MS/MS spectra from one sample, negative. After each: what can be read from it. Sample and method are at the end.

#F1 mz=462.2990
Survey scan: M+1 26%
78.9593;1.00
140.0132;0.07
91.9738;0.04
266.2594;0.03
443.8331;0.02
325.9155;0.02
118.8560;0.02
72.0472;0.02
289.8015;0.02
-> C23H45NO6P-; most likely C23H46NO6P as [M-H]-. No structure assigned. Class: Glycerophospholipids. This scan alone may not settle the call. RT 473 s. CE 53.
Fragment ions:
- 140.0132 C2H7NO4P-
- 78.9593 O3P-

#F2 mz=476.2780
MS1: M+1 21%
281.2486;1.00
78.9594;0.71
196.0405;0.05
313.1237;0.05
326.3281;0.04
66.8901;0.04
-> Probably LPE 18:2, C23H44NO7P, as [M-H]-. This scan alone may not settle the call. RT 476 s. CE 53.
Fragment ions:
- 281.2486 C18H33O2-
- 78.9594 O3P-

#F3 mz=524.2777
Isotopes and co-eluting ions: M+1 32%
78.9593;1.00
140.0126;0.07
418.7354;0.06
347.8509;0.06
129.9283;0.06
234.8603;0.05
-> Ion formula probably C27H43NO7P-. RT 480 s. CE 53.
Fragment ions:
- 140.0126 C2H7NO4P-
- 78.9593 O3P-
Ranked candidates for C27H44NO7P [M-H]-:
- GP-NAE 22:6, CCC=CCC=CCC=CCC=CCC=CCC=CCCC(=O)NCCOP(=O)(O)OCC(O)CO 0.39
- none of these 0.61

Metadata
Organism or sample type: Rattus norvegicus
Mass spectrometer: Thermo Q Exactive Orbitrap
This injection: material: serum; time: 3 weeks treatment; health: control (group housed); treatment: vehicle (saline); group: Control; chromatography: HILIC; SeQuant ZIC-HILIC (150 x 2.1mm,5um)
Project: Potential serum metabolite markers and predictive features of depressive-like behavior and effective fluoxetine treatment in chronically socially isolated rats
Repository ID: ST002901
